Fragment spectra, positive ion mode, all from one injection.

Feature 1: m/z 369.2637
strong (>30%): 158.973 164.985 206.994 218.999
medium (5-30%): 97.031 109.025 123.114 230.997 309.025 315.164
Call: Best ion formula, uncertain: C21H37O5+. This ion alone may not settle the call. Some main peaks are unassigned, so the spectrum may be mixed. It comes off at 369 s.

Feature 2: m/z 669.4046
strong (>30%): 145.049 [C6H9O4+] 397.293 [C23H41O5+] 415.303 [C23H43O6+]
medium (5-30%): 109.027 [C6H5O2+] 123.118 [C9H15+] 127.038 [C6H7O3+] 235.240 [C17H31+] 271.262 [C17H35O2+] 398.297 416.307
Call: Best ion formula, uncertain: C32H61O14+. It comes off at 405 s.

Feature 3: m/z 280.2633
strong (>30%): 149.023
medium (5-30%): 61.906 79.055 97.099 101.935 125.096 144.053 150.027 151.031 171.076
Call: By mass alone: 79.055 C6H7+. It comes off at 464 s.

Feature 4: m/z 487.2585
strong (>30%): 116.071 [C5H10NO2+] 231.114
medium (5-30%): 86.096 [C5H12N+] 117.073 120.081 [C8H10N+] 229.156 [C11H21N2O3+] 232.119 244.131 259.108 [C14H15N2O3+]
weak (<5%): 130.050 [C5H8NO3+]
Call: C25H35N4O6+; most likely C25H34N4O6 as [M+H]+. No structure assigned. Estimated probability 0.85. It comes off at 246 s.

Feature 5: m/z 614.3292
strong (>30%): 183.149 [C10H19N2O+] 211.143 [C11H19N2O2+] 261.135 289.130
medium (5-30%): 229.095 229.154 [C11H21N2O3+] 262.139 263.134 [C9H19N4O5+] 290.132 326.209
Call: Best ion formula, uncertain: C30H44N7O7+. Estimated probability 0.57. It comes off at 270 s.

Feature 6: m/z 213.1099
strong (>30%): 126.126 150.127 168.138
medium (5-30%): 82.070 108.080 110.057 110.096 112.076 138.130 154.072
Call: No confident match or formula. It comes off at 262 s.

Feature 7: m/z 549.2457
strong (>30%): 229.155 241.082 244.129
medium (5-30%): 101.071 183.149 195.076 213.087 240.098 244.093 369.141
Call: By mass alone: 101.071 C4H9N2O+. It comes off at 182 s.

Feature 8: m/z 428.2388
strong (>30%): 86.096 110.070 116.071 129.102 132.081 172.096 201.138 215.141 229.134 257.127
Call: Tentative formulas, best first: C20H34N3O7+ 0.12. By mass alone: 116.071 C5H10NO2+, 86.096 C5H12N+. Possible markers: 86.096 (leucine or isoleucine immonium). It comes off at 222 s.

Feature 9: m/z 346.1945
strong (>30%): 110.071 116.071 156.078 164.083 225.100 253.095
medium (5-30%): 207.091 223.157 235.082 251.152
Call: By mass alone: 116.071 C5H10NO2+. It comes off at 212 s.

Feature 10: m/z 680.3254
strong (>30%): 183.149 [C10H19N2O+] 215.140 229.156 353.193 360.196 533.255 680.326 [C33H47N5NaO9+ precursor]
medium (5-30%): 325.204 326.204 678.390
Call: Best ion formula, uncertain: C33H47N5NaO9+. This ion alone may not settle the call. Estimated probability 0.69. It comes off at 259 s.

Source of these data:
Source given for the study: environmental samples
Acquired on: maXis
Preparation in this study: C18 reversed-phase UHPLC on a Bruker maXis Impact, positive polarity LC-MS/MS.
Material: bacterial isolate
Setting: cave
Title: Cave Bacteria Metabolic Profiling
MassIVE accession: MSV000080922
